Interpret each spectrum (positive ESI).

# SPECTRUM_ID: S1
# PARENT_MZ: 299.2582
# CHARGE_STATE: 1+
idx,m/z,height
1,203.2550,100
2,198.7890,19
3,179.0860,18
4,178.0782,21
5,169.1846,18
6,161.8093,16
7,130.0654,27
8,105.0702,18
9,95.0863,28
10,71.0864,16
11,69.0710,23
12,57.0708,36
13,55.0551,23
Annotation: Ion formula probably C18H35O3+. Some main peaks are unassigned, so the spectrum may be mixed. RT 12.1 min. Energy setting: 55.

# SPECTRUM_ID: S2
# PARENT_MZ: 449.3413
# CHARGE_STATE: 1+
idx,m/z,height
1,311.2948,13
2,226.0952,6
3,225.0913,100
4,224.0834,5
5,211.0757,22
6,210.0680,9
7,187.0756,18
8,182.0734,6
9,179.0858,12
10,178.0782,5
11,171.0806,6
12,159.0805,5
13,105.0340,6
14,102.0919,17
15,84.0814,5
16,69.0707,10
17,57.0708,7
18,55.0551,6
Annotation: Ion formula probably C31H45O2+. Estimated probability 0.70. RT 12.1 min. Energy setting: 55.
Peak assignments: 311.2948 = C20H39O2+; 225.0913 = C15H13O2+; 211.0757 = C14H11O2+; 187.0756 = C12H11O2+; 179.0858 = C14H11+; 171.0806 = C12H11O+; 159.0805 = C11H11O+; 105.0340 = C7H5O+; 69.0707 = C5H9+; 57.0708 = C4H9+; 55.0551 = C4H7+
Chance of each structure: CC(=CCC1=C(C)C(=O)c2ccccc2C1=O)CCC=C(C)CCCC(C)CCCC(C)C as [M+H]+, p=0.21; CC1=C(C=CC(C)(O)CCCC(C)CCCC(C)CCCC(C)C)C(=O)c2ccccc2C1=O as [M+H-H2O]+, p=0.07; something else, p=0.72

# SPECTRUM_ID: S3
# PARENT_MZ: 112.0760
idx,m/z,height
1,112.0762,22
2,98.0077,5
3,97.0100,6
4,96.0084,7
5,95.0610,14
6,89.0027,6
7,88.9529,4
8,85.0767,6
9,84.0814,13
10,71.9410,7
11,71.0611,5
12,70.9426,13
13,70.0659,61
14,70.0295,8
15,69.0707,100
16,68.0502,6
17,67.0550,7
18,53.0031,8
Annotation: C6H10NO+; most likely C6H9NO as [M+H]+. No structure assigned. Estimated probability 0.74. RT 12.2 min. Energy setting: 55.
Peak assignments: 84.0814 = C5H10N+ (CO lost); 70.0659 = C4H8N+ (C2H2O lost); 70.0295 = C3H4NO+ (C3H6 lost); 69.0707 = C5H9+ (HNCO lost); 68.0502 = C4H6N+ (C2H4O lost); 67.0550 = C5H7+ (CH3NO lost); 53.0031 = C3HO+ (C3H9N lost)

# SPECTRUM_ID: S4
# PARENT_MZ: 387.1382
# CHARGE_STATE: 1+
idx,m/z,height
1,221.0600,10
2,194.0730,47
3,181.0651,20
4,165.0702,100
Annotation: Tentative formulas, best first: C28H19O2+ (68% of fragment height); C20H23N2O4S+ (71% of fragment height). If C28H19O2+: peaks explained: 221.0600 C15H9O2+, 181.0651 C13H9O+, 165.0702 C13H9+. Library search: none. RT 12.1 min. Energy setting: 55.

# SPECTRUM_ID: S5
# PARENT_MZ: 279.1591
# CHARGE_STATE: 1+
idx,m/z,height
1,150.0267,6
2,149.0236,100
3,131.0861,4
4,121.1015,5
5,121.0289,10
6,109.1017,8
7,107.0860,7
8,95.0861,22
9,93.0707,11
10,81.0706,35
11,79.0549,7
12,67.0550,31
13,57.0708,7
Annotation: C16H23O4+; most likely C16H22O4 as [M+H]+. No structure assigned. Likely class: Benzene and substituted derivatives. Estimated probability 0.94. RT 12.1 min. Energy setting: 55.
Peak assignments: 149.0236 = C8H5O3+; 131.0861 = C10H11+; 121.1015 = C9H13+; 121.0289 = C7H5O2+; 109.1017 = C8H13+; 107.0860 = C8H11+; 95.0861 = C7H11+; 93.0707 = C7H9+; 81.0706 = C6H9+; 79.0549 = C6H7+; 67.0550 = C5H7+; 57.0708 = C4H9+
Chance of each structure for C16H22O4 [M+H]+: Dibutyl phthalate, CCCCOC(=O)c1ccccc1C(=O)OCCCC, p=0.30; Diisobutyl phthalate, CC(C)COC(=O)c1ccccc1C(=O)OCC(C)C, p=0.08; something else, p=0.62

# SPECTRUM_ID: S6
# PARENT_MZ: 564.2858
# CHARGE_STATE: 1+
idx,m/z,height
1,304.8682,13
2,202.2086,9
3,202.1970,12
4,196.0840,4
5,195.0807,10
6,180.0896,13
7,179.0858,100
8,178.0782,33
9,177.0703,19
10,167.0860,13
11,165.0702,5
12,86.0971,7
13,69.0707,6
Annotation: Ion formula probably C35H38N3O4+. Another ion of the same compound would help confirm this. Estimated probability 0.85. RT 12.1 min. Energy setting: 55.
Peak assignments: 195.0807 = C14H11O+; 179.0858 = C14H11+; 178.0782 = C14H10+•; 177.0703 = C14H9+; 167.0860 = C13H11+; 165.0702 = C13H9+; 86.0971 = C5H12N+; 69.0707 = C5H9+

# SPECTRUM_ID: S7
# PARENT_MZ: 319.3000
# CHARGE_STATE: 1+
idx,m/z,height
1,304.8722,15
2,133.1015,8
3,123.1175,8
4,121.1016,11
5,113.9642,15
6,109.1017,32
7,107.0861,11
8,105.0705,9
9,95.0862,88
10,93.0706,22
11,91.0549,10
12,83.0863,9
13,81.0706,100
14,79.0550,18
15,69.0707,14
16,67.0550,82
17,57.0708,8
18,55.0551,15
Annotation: By mass alone: 133.1015 C10H13+, 123.1175 C9H15+, 121.1016 C9H13+, 109.1017 C8H13+, 107.0861 C8H11+, 105.0705 C8H9+, 95.0862 C7H11+, 93.0706 C7H9+, 91.0549 C7H7+, 83.0863 C6H11+, 81.0706 C6H9+, 79.0550 C6H7+. No confident formula. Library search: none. RT 12.2 min. Energy setting: 55.

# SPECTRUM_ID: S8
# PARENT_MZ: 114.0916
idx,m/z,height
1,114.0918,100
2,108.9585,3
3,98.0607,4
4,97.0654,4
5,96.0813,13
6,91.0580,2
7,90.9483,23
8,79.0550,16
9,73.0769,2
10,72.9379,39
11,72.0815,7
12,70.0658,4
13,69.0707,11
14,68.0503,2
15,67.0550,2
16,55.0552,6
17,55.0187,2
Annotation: C6H12NO+; most likely C6H11NO as [M+H]+. No structure assigned. RT 12.2 min. Energy setting: 55.

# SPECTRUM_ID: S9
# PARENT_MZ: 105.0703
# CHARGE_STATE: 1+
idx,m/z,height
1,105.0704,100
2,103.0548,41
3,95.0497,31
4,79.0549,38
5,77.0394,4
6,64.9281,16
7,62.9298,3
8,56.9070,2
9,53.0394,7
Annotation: Composition C8H9+; not identified further. RT 12.2 min. Energy setting: 55.

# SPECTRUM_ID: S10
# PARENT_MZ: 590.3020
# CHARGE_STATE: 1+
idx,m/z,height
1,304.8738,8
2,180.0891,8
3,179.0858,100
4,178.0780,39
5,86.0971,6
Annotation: Ion formula probably C37H40N3O4+. Estimated probability 0.68. RT 12.2 min. Energy setting: 55.
Peak assignments: 179.0858 = C14H11+; 178.0780 = C14H10+•; 86.0971 = C5H12N+
Chance of each structure for C37H39N3O4 [M+H]+: CN(CCCNC(=O)OCC1c2ccccc2-c2ccccc21)CCCNC(=O)OCC1c2ccccc2-c2ccccc21 (in silico), p=0.09; O=C(NCCCCNCCCNC(=O)OCC1c2ccccc2-c2ccccc21)OCC1c2ccccc2-c2ccccc21 (in silico), p=0.05; NCCCNCCCCN(C(=O)OCC1c2ccccc2-c2ccccc21)C(=O)OCC1c2ccccc2-c2ccccc21, p=0.03; something else, p=0.83

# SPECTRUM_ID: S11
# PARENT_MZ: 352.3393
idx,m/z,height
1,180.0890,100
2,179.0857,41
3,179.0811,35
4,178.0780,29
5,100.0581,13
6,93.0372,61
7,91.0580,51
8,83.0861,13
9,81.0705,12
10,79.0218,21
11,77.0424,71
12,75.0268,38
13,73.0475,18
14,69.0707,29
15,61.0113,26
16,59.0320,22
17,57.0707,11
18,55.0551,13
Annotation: By mass alone: 83.0861 C6H11+, 81.0705 C6H9+, 69.0707 C5H9+. No confident formula. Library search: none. The spectrum may be mixed. RT 12.1 min. Energy setting: 55.

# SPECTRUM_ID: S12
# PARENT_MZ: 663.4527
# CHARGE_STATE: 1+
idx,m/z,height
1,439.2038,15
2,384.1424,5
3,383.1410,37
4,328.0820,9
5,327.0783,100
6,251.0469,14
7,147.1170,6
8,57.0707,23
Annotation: C42H64O4P+; most likely C42H63O4P as [M+H]+. No structure assigned. RT 12.1 min. Energy setting: 55.

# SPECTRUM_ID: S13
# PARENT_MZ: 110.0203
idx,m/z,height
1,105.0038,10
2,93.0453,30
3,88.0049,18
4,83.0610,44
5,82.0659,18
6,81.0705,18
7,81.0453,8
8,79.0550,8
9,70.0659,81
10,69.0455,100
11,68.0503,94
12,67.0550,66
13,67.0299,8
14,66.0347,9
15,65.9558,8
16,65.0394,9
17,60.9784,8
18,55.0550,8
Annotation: No confident formula. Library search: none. RT 12.0 min. Energy setting: 55.

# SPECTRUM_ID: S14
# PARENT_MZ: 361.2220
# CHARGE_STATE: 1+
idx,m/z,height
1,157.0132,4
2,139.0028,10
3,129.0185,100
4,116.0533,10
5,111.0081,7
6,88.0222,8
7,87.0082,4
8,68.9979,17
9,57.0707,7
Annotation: Likely Tributyl citrate, CCCCOC(=O)CC(O)(CC(=O)OCCCC)C(=O)OCCCC or a close isomer (C18H32O7, [M+H]+). Estimated probability 0.83. RT 12.2 min. Energy setting: 55.
Peak assignments: 157.0132 = C6H5O5+; 129.0185 = C5H5O4+; 111.0081 = C5H3O3+; 87.0082 = C3H3O3+; 68.9979 = C3HO2+; 57.0707 = C4H9+
Chance of each structure for C18H32O7 [M+H]+: Tributyl citrate, CCCCOC(=O)CC(O)(CC(=O)OCCCC)C(=O)OCCCC, p=0.37; dibutyl 2-(1-butylperoxyethenyl)-2-hydroxybutanedioate, C=C(OOCCCC)C(O)(CC(=O)OCCCC)C(=O)OCCCC, p=0.08; tris(2-methylpropyl) 2-hydroxypropane-1,2,3-tricarboxylate, CC(C)COC(=O)CC(O)(CC(=O)OCC(C)C)C(=O)OCC(C)C, p=0.04; something else, p=0.51

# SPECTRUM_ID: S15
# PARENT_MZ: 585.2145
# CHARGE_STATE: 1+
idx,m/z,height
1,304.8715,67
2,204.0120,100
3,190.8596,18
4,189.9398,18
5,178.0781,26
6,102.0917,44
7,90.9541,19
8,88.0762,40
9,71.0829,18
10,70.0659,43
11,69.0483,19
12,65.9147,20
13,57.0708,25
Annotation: Ion formula probably C35H34KN2O4+. Another ion of the same compound would help confirm this. Some main peaks are unassigned, so the spectrum may be mixed. RT 12.1 min. Energy setting: 55.

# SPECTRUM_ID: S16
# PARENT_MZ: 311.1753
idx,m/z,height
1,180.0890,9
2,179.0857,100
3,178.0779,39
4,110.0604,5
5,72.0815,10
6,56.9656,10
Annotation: [M+H]+ of C19H22N2O2; a weak lead is NCCCCNC(=O)OCC1c2ccccc2-c2ccccc21 or something close to it. Estimated probability 0.51. RT 12.2 min. Energy setting: 55.
Peak assignments: 179.0857 = C14H11+; 178.0779 = C14H10+•; 110.0604 = C6H8NO+; 72.0815 = C4H10N+
Chance of each structure for C19H22N2O2 [M+H]+: NCCCCNC(=O)OCC1c2ccccc2-c2ccccc21, p=0.45; something else, p=0.55

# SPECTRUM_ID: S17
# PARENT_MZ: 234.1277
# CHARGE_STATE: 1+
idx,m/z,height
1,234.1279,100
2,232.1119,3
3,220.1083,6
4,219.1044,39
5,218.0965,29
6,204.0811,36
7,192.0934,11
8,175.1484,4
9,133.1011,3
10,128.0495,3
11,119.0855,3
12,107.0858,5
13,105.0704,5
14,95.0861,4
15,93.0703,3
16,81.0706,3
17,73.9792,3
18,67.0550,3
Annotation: By mass alone: 128.0495 C9H6N+, 105.0704 C8H9+, 95.0861 C7H11+, 93.0703 C7H9+, 81.0706 C6H9+, 67.0550 C5H7+. No confident formula. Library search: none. RT 12.1 min. Energy setting: 55.

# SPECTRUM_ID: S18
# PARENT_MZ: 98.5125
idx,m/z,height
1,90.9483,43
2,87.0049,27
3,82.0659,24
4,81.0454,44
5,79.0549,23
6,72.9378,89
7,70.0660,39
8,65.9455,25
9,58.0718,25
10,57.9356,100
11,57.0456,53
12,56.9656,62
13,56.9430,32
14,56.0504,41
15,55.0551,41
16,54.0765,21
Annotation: No confident formula. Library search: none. RT 12.0 min. Energy setting: 55.

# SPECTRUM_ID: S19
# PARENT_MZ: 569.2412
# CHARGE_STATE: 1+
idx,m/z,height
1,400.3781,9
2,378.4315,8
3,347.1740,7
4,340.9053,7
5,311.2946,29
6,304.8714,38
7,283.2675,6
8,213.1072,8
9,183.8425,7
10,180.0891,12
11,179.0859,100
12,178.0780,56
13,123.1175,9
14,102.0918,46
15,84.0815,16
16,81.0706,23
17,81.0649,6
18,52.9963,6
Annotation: C35H34N2NaO4+; most likely C35H34N2O4 as [M+Na]+. No structure assigned. Another ion of the same compound would help confirm this. Estimated probability 0.81. RT 12.1 min. Energy setting: 55.
Peak assignments: 347.1740 = C20H24N2NaO2+; 179.0859 = C14H11+; 178.0780 = C14H10+•; 123.1175 = C9H15+; 102.0918 = C5H12NO+; 84.0815 = C5H10N+; 81.0706 = C6H9+

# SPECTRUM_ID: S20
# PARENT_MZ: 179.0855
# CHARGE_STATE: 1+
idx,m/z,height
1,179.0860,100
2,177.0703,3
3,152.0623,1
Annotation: Composition C14H11+; not identified further. May be an in-source fragment. RT 12.0 min. Energy setting: 55.

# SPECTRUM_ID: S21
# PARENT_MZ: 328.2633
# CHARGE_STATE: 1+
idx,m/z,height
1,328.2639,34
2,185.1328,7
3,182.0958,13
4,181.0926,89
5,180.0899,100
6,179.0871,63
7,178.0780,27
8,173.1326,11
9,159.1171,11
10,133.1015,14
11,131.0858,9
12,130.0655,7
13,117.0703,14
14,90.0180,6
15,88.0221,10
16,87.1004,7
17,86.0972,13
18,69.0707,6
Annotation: Composition C22H34NO+; not identified further. A better scan would help confirm this. Some main peaks are unassigned, so the spectrum may be mixed. RT 12.1 min. Energy setting: 55.

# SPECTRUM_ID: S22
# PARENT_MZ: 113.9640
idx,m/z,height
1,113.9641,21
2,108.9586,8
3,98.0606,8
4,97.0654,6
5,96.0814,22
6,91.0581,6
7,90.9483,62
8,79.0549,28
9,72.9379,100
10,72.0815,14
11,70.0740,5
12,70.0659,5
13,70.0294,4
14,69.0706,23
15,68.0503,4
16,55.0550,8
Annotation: No confident formula. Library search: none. The spectrum may be mixed. RT 12.1 min. Energy setting: 55.

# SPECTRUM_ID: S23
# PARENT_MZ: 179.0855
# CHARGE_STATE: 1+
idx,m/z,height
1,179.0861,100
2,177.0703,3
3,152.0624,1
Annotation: Composition C14H11+; not identified further. May be an in-source fragment. RT 12.2 min. Energy setting: 55.

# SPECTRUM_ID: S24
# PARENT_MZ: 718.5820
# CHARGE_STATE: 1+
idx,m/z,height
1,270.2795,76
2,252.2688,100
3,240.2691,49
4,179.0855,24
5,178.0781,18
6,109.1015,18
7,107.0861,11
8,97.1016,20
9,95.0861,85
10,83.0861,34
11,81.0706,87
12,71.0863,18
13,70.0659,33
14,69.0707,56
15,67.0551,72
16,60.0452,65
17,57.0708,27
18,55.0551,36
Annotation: A weak lead: HexCer 34:0;O3, C40H79NO9, [M+H]+. Estimated probability 0.67. RT 12.1 min. Energy setting: 55.
Peak assignments: 270.2795 = C17H36NO+; 252.2688 = C17H34N+; 240.2691 = C16H34N+; 179.0855 = C14H11+; 178.0781 = C14H10+•; 109.1015 = C8H13+; 107.0861 = C8H11+; 97.1016 = C7H13+; 95.0861 = C7H11+; 83.0861 = C6H11+; 81.0706 = C6H9+; 71.0863 = C5H11+; 70.0659 = C4H8N+; 69.0707 = C5H9+; 67.0551 = C5H7+; 60.0452 = C2H6NO+; 57.0708 = C4H9+; 55.0551 = C4H7+

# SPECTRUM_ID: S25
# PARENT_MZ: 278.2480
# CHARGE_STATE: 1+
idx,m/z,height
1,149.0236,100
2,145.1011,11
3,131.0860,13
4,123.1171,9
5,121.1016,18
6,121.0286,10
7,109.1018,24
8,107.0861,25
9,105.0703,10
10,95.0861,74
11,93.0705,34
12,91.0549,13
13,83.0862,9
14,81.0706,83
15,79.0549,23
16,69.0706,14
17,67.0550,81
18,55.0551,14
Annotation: Composition C18H32NO+; not identified further. Estimated probability 0.98. RT 12.2 min. Energy setting: 55.
Peak assignments: 145.1011 = C11H13+; 131.0860 = C10H11+; 123.1171 = C9H15+; 121.1016 = C9H13+; 109.1018 = C8H13+; 107.0861 = C8H11+; 105.0703 = C8H9+; 95.0861 = C7H11+; 93.0705 = C7H9+; 91.0549 = C7H7+; 83.0862 = C6H11+; 81.0706 = C6H9+; 79.0549 = C6H7+; 69.0706 = C5H9+; 67.0550 = C5H7+; 55.0551 = C4H7+

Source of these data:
Organism: Bacteroides thetaiotaomicron
Instrument: Thermo Q-Exactive HF
Preparation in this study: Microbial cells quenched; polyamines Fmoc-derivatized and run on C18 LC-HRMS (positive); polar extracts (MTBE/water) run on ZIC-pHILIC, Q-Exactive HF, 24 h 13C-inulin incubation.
Treatment: 13C-labelled inulin tracer
Strain: ATCC 29148
Method: Fmoc-derivatization-LC-HRMS
Material: microbial cells
Time: 24 h
Study: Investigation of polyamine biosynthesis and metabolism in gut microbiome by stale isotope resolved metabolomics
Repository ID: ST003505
